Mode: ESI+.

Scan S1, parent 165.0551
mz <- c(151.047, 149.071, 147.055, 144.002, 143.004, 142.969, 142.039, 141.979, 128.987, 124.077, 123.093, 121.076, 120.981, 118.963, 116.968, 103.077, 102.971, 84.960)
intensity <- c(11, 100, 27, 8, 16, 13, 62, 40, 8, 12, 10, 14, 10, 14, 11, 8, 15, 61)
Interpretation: Unassigned. Retention 0.7 min.

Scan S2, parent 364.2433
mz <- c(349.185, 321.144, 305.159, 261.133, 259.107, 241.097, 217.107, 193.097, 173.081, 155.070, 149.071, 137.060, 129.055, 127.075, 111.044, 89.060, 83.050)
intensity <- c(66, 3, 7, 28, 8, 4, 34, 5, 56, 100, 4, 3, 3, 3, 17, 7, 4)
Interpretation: Fragments with one fitting formula: 111.044 C6H7O2+, 89.060 C4H9O2+. Retention 3.1 min.

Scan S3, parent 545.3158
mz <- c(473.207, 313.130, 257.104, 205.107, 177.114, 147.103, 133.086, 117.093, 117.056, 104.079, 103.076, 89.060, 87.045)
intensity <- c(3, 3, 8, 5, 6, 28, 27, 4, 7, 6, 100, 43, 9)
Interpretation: Best ion formula, uncertain: C24H49O13+. This ion alone may not settle the call. Retention 3.1 min.
Annotated peaks: 89.060 C4H9O2+; 103.076 C5H11O2+; 205.107 C9H17O5+; 257.104 C12H17O6+

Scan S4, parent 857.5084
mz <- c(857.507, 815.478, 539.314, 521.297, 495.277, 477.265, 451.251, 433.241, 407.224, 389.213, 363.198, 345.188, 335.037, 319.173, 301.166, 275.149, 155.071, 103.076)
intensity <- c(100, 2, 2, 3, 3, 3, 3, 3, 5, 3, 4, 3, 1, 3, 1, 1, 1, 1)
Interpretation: Fragments with one fitting formula: 103.076 C5H11O2+. Retention 4.3 min.

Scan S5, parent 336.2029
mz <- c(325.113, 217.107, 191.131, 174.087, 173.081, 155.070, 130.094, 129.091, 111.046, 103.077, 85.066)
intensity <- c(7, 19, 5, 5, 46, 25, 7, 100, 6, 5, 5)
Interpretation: Ranked ion formulas (unconfirmed): C15H30NO7+ (50% of fragment height). Retention 4.3 min.

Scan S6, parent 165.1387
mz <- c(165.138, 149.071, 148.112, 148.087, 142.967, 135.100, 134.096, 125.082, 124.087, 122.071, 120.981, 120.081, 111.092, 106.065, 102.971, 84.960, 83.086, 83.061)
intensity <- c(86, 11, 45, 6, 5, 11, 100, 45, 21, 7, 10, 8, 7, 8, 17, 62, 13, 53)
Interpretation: Best ion formula, uncertain: C10H17N2+. This spectrum alone may not be enough to confirm it. Retention 4.8 min.
Annotated peaks: 83.061 C4H7N2+ (C6H10 lost); 83.086 C6H11+ (C4H6N2 lost); 106.065 C7H8N+ (C3H9N lost); 111.092 C6H11N2+ (C4H6 lost); 120.081 C8H10N+ (C2H7N lost); 134.096 C9H12N+ (CH5N lost); 148.112 C10H14N+ (NH3 lost); 165.138 precursor

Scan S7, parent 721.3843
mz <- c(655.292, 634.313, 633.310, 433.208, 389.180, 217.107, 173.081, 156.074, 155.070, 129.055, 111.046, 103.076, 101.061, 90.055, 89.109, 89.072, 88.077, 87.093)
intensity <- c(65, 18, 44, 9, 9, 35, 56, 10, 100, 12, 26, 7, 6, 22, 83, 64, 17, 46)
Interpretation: Fragments with one fitting formula: 103.076 C5H11O2+, 90.055 C3H8NO2+. Retention 5.4 min.

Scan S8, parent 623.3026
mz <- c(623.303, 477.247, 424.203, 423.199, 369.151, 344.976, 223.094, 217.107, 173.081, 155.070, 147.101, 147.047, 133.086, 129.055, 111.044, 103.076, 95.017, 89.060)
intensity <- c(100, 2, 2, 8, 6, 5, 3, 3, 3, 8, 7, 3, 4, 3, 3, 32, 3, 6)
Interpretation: Fragments with one fitting formula: 111.044 C6H7O2+, 103.076 C5H11O2+, 89.060 C4H9O2+. Retention 6.5 min.

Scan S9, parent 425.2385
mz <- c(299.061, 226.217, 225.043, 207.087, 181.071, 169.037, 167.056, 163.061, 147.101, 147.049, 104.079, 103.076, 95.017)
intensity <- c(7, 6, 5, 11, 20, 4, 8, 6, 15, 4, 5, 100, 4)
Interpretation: Fragments with one fitting formula: 163.061 C6H11O5+, 103.076 C5H11O2+. Retention 8.8 min.

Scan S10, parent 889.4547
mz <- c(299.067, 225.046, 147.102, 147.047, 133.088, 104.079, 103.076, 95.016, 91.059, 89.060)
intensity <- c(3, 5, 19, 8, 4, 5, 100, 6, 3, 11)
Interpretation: Fragments with one fitting formula: 103.076 C5H11O2+, 89.060 C4H9O2+. Retention 10.5 min.

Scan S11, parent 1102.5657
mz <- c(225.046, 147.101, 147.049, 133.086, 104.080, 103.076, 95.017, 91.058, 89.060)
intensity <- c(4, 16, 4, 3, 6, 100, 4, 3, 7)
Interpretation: Fragments with one fitting formula: 103.076 C5H11O2+, 89.060 C4H9O2+. Retention 10.6 min.

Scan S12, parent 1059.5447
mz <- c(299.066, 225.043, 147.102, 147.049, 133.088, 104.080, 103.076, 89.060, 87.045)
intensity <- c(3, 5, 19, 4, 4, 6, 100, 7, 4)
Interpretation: Fragments with one fitting formula: 103.076 C5H11O2+, 89.060 C4H9O2+. Retention 10.7 min.

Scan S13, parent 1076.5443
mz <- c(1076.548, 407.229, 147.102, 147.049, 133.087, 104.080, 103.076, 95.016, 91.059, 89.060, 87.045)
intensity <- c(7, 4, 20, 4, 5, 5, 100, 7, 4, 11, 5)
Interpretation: Fragments with one fitting formula: 103.076 C5H11O2+, 89.060 C4H9O2+. Retention 10.7 min.

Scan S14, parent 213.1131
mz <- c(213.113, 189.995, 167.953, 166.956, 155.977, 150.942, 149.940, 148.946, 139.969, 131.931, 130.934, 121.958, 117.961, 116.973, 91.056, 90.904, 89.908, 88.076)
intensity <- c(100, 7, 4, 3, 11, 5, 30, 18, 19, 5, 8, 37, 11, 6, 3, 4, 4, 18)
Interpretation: Likely inorganic or metal-containing ion. Retention 10.9 min.

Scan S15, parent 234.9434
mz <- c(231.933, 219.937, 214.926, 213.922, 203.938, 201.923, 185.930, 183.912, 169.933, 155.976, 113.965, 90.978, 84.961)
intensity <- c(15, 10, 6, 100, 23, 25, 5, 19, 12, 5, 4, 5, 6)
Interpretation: Likely inorganic or metal-containing ion. Retention 11.5 min.

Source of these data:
Species: Homo sapiens
Instrument: Q Exactive
Study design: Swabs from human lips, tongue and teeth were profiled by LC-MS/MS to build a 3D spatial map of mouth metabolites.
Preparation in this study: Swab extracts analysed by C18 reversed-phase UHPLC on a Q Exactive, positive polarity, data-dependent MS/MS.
Method: C18 RP-UHPLC, Q Exactive, positive mode
Material: mouth swab
Study: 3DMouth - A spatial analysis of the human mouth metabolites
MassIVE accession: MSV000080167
